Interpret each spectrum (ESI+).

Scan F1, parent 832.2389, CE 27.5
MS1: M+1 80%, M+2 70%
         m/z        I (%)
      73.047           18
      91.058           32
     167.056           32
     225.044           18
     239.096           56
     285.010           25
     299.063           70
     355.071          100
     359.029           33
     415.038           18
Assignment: Reads as siloxane background ion. (p = 0.95). RT 14.3 min.

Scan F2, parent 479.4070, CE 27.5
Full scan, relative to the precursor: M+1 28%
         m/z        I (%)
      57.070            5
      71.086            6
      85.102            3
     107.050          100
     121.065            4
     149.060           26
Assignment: Candidate ion formulas, none certain: C30H55O4+, score 0.70. The first would be C30H54O4 as [M+H]+. Assuming C30H55O4+: assigned ions: 149.060 C9H9O2+, 107.050 C7H7O+, 71.086 C5H11+, 57.070 C4H9+. RT 14.6 min.

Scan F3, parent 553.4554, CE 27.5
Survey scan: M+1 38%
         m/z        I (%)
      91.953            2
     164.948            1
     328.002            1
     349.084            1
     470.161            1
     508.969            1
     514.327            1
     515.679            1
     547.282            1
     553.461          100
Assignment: The ion is C35H62NaO3+. This ion alone may not settle the call. RT 14.5 min.

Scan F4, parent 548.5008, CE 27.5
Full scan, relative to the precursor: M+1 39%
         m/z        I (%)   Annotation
      53.916           13
      73.040           14
      91.949           30
      91.954           21
     107.050          100     C7H7O+
     149.060           95    C9H9O2+
     200.154           18
     316.772           19
Assignment: [M+NH4]+ of C35H62O3; probably Irganox 1076, CCCCCCCCCCCCCCCCCCOC(=O)CCc1cc(C(C)(C)C)c(O)c(C(C)(C)C)c1 or a near isomer. Class: Fatty Acyls. (p = 0.77). RT 14.5 min.
Candidates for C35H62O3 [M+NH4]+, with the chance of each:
- hexacosyl 3-(4-hydroxyphenyl)propanoate, CCCCCCCCCCCCCCCCCCCCCCCCCCOC(=O)CCc1ccc(O)cc1, p=23%
- Irganox 1076, CCCCCCCCCCCCCCCCCCOC(=O)CCc1cc(C(C)(C)C)c(O)c(C(C)(C)C)c1, p=22%
- other, p=55%

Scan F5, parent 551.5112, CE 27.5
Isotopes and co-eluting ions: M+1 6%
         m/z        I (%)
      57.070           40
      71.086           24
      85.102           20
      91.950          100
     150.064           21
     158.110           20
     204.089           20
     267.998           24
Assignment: Unknown. RT 14.5 min.

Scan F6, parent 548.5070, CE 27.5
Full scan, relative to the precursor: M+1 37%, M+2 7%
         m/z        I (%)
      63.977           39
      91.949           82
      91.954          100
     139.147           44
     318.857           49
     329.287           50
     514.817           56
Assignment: Reads as inorganic or metal-containing ion. (p = 0.65). RT 14.9 min.

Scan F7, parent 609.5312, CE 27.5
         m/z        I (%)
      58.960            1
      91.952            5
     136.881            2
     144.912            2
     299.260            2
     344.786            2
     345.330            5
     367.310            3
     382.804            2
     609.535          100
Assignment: Reads as inorganic or metal-containing ion. (p = 0.65). RT 13.4 min.

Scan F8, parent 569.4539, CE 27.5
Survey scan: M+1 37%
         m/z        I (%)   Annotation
      91.951            8
     196.160            3
     244.145           11
     457.329            7 C27H46NaO4+
     512.386           17
     513.392           23 C31H54NaO4+
     569.455          100 C35H62NaO4+ precursor
Assignment: Best ion formula, uncertain: C35H62NaO4+. (p = 0.54). RT 15.4 min.

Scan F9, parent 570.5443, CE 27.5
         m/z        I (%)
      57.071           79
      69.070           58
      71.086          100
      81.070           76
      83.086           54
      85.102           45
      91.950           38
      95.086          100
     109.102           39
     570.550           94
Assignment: Unknown. The spectrum may be mixed. RT 14.4 min.

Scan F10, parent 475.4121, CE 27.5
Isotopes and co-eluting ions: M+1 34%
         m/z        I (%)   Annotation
      57.070            9      C4H9+
      71.086            5     C5H11+
      85.101            4     C6H13+
      91.952            3
     107.050          100     C7H7O+
     121.065            4
     149.060           50    C9H9O2+
     163.112           10   C11H15O+
     167.071            3
     205.123            4  C13H17O2+
Assignment: [M+H]+ of C31H54O3; probably octadecyl 3-(3-tert-butyl-4-hydroxyphenyl)propanoate, CCCCCCCCCCCCCCCCCCOC(=O)CCc1ccc(O)c(C(C)(C)C)c1 or a near isomer. (p = 0.71). RT 14.5 min.
Candidates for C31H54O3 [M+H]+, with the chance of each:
- octadecyl 3-(3-tert-butyl-4-hydroxyphenyl)propanoate, CCCCCCCCCCCCCCCCCCOC(=O)CCc1ccc(O)c(C(C)(C)C)c1, p=71%
- tetradecyl 3-(3,5-ditert-butyl-4-hydroxyphenyl)propanoate, CCCCCCCCCCCCCCOC(=O)CCc1cc(C(C)(C)C)c(O)c(C(C)(C)C)c1, p=4%
- other, p=25%

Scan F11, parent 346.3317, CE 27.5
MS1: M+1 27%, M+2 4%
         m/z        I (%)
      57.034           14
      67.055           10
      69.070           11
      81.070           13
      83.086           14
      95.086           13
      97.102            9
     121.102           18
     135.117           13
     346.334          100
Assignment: Candidate ion formulas, none certain: C20H44NO3+, score 0.55. Assuming C20H44NO3+: fragments: 135.117 C10H15+, 121.102 C9H13+, 97.102 C7H13+, 95.086 C7H11+, 83.086 C6H11+, 81.070 C6H9+, 69.070 C5H9+, 67.055 C5H7+, 57.034 C3H5O+. RT 13.4 min.

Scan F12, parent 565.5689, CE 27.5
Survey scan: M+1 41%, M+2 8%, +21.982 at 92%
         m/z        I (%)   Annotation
     281.296           31  C18H37N2+
     282.280          100  C18H36NO+
     299.306           35 C18H39N2O+
     309.328           28  C20H41N2+
     310.311          100  C20H40NO+
     327.338           29 C20H43N2O+
Assignment: [M+H]+ of C36H72N2O2; probably N-[2-(hexadecanoylamino)ethyl]octadecanamide, CCCCCCCCCCCCCCCCCC(=O)NCCNC(=O)CCCCCCCCCCCCCCC or a near isomer. (p = 0.73). RT 13.7 min.
Candidates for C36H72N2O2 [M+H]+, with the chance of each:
- N-[2-(hexadecanoylamino)ethyl]octadecanamide, CCCCCCCCCCCCCCCCCC(=O)NCCNC(=O)CCCCCCCCCCCCCCC, p=73%
- other, p=27%

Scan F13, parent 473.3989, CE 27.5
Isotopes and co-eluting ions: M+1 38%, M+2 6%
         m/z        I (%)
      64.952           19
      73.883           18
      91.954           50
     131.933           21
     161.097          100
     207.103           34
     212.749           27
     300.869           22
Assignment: The ion is C31H53O3+. This scan alone may not settle the call. Some main peaks are unassigned, so the spectrum may be mixed. RT 15.4 min.

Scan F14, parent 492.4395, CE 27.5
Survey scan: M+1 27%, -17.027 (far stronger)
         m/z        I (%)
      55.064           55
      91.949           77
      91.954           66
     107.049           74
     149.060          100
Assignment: The ion is C31H58NO3+. This ion alone may not settle the call. Some main peaks are unassigned, so the spectrum may be mixed. RT 14.6 min.

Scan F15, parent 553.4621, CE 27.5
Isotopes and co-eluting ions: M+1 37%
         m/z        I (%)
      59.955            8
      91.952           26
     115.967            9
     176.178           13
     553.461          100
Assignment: Best ion formula, uncertain: C35H62NaO3+. This ion alone may not settle the call. RT 14.9 min.

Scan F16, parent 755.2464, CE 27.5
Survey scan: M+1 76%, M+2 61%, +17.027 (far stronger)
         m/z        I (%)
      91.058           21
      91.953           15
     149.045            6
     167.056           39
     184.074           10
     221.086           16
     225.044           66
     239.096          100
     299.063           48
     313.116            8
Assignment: Reads as siloxane background ion. (p = 0.95). RT 15.0 min.

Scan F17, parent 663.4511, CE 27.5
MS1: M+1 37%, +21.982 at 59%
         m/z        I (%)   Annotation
      80.946            6
      91.950           22
      91.955            8
     334.840            7
     352.706            8
     439.205           15 C26H32O4P+
     495.268          100 C30H40O4P+
     511.109            9
     551.331           38 C34H48O4P+
Assignment: Tentatively Tris(2,4-di-tert-butylphenyl)phosphate, CC(C)(C)c1ccc(OP(=O)(Oc2ccc(C(C)(C)C)cc2C(C)(C)C)Oc2ccc(C(C)(C)C)cc2C(C)(C)C)c(C(C)(C)C)c1 (C42H63O4P, [M+H]+). (p = 0.68). RT 14.4 min.
Candidates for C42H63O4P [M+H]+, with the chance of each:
- Tris(2,4-di-tert-butylphenyl)phosphate, CC(C)(C)c1ccc(OP(=O)(Oc2ccc(C(C)(C)C)cc2C(C)(C)C)Oc2ccc(C(C)(C)C)cc2C(C)(C)C)c(C(C)(C)C)c1, p=68%
- tris(3,5-ditert-butylphenyl) phosphate, CC(C)(C)c1cc(OP(=O)(Oc2cc(C(C)(C)C)cc(C(C)(C)C)c2)Oc2cc(C(C)(C)C)cc(C(C)(C)C)c2)cc(C(C)(C)C)c1, p=7%
- other, p=25%

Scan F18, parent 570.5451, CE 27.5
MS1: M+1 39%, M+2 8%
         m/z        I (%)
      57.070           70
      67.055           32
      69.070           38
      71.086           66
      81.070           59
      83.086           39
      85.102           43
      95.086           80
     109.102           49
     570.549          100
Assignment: Candidate ion formulas, none certain: C35H72NO4+, score 0.79. Assuming C35H72NO4+: peaks explained: 109.102 C8H13+, 95.086 C7H11+, 85.102 C6H13+, 83.086 C6H11+, 81.070 C6H9+, 71.086 C5H11+, 69.070 C5H9+, 67.055 C5H7+, 57.070 C4H9+. RT 13.4 min.

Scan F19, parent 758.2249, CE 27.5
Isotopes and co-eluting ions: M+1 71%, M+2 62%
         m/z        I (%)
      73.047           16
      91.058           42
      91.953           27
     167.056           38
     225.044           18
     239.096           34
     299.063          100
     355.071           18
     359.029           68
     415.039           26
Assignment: Reads as siloxane background ion. (p = 0.95). RT 12.8 min.

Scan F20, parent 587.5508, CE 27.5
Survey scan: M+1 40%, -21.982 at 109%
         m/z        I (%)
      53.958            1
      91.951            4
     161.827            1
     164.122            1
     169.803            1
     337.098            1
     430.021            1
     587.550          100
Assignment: The ion is C36H72N2NaO2+. This ion alone may not settle the call. RT 13.7 min.

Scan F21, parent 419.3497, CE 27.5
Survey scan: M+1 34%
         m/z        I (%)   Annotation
      57.070            6      C4H9+
      71.086            6     C5H11+
      85.101            4     C6H13+
     107.050          100     C7H7O+
     121.065            3
     149.060           12    C9H9O2+
Assignment: Ion C27H47O3+, likely [M+H]+ of C27H46O3; structure open. (p = 0.97). RT 14.5 min.
Candidates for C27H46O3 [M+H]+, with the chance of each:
- octadecyl 3-(4-hydroxyphenyl)propanoate, CCCCCCCCCCCCCCCCCCOC(=O)CCc1ccc(O)cc1, p=29%
- other, p=71%

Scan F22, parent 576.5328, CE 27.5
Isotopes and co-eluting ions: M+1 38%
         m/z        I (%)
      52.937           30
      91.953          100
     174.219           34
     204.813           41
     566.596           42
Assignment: Reads as inorganic or metal-containing ion. (p = 0.65). RT 14.6 min.

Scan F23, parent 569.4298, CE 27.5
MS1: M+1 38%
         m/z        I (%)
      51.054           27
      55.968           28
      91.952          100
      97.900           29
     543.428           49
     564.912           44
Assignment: The ion is C35H62KO3+. This ion alone may not settle the call. Some main peaks are unassigned, so the spectrum may be mixed. RT 14.5 min.

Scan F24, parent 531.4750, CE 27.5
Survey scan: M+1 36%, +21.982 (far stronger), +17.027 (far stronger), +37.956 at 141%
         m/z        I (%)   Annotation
      57.070           12      C4H9+
      71.086            8     C5H11+
      91.948           12
      91.955           13
     107.050          100     C7H7O+
     149.060           66    C9H9O2+
     161.028            5
     163.113            4   C11H15O+
     167.071           11   C9H11O3+
     338.745            4
Assignment: [M+H]+ of C35H62O3; probably Irganox 1076, CCCCCCCCCCCCCCCCCCOC(=O)CCc1cc(C(C)(C)C)c(O)c(C(C)(C)C)c1 or a near isomer. (p = 0.75). RT 14.5 min.
Candidates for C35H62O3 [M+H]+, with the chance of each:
- Irganox 1076, CCCCCCCCCCCCCCCCCCOC(=O)CCc1cc(C(C)(C)C)c(O)c(C(C)(C)C)c1, p=75%
- octadecyl 3-[3,5-di(butan-2-yl)-4-hydroxyphenyl]propanoate, CCCCCCCCCCCCCCCCCCOC(=O)CCc1cc(C(C)CC)c(O)c(C(C)CC)c1, p=4%
- other, p=21%

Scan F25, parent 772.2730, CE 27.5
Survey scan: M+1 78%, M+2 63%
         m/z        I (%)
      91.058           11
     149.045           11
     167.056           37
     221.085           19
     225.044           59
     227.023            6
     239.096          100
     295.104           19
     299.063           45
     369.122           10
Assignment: Reads as siloxane background ion. (p = 0.95). RT 15.0 min.

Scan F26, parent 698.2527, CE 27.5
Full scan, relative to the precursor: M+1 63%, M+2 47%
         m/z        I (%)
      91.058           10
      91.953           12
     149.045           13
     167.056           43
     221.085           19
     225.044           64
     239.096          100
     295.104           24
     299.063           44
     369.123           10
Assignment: Reads as siloxane background ion. (p = 0.95). RT 13.3 min.

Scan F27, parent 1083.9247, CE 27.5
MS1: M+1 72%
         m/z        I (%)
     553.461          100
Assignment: The ion is C70H124NaO6+. This ion alone may not settle the call. Some main peaks are unassigned, so the spectrum may be mixed. RT 14.5 min.

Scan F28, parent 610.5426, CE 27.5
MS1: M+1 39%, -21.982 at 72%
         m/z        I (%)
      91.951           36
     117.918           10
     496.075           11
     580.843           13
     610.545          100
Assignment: Reads as inorganic or metal-containing ion. (p = 0.65). RT 13.8 min.

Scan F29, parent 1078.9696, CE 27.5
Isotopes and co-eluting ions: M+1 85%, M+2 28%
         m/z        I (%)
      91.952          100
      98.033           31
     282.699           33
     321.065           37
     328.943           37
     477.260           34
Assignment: The ion is C70H128NO6+. This ion alone may not settle the call. Some main peaks are unassigned, so the spectrum may be mixed. RT 14.5 min.

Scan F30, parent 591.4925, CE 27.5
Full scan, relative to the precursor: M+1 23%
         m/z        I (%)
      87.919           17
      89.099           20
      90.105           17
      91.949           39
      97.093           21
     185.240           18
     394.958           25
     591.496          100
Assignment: The ion is C35H68NaO5+. This scan alone may not settle the call. Some main peaks are unassigned, so the spectrum may be mixed. RT 14.6 min.

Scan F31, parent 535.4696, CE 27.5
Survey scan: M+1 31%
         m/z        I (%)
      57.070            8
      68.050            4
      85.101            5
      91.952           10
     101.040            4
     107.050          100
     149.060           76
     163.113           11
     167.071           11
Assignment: Candidate ion formulas, none certain: C34H63O4+, score 0.80. Assuming C34H63O4+: main product ions: 167.071 C9H11O3+, 163.113 C11H15O+, 149.060 C9H9O2+, 107.050 C7H7O+, 85.101 C6H13+, 57.070 C4H9+. RT 14.4 min.

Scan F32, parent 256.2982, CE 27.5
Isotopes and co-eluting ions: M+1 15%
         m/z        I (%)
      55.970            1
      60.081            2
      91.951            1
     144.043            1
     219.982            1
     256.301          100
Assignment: Best ion formula, uncertain: C17H38N+. RT 12.6 min.

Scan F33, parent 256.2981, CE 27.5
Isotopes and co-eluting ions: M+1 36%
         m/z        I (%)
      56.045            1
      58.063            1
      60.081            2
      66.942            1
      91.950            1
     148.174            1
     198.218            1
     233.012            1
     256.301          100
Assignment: Best ion formula, uncertain: C17H38N+. RT 14.4 min.

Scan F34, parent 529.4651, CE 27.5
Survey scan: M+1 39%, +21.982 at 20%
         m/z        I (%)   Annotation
      57.071           18      C4H9+
      71.086           12     C5H11+
      91.952           18
     147.045           21    C9H7O2+
     165.055          100    C9H9O3+
     203.108           21  C13H15O2+
     219.176            8   C15H23O+
     221.118           73  C13H17O3+
     235.171           12  C15H23O2+
     259.170           51  C17H23O2+
Assignment: Tentatively CCCCCCCCCCCCCCCCCCOC(=O)C=Cc1cc(C(C)(C)C)c(O)c(C(C)(C)C)c1 or a related isomer (C35H60O3, [M+H]+). (p = 0.68). RT 15.3 min.
Candidates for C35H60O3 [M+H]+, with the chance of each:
- CCCCCCCCCCCCCCCCCCOC(=O)C=Cc1cc(C(C)(C)C)c(O)c(C(C)(C)C)c1, p=68%
- other, p=32%

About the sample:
Mass spectrometer: Thermo Q Exactive Orbitrap
Sample metadata: run type: blank
Project: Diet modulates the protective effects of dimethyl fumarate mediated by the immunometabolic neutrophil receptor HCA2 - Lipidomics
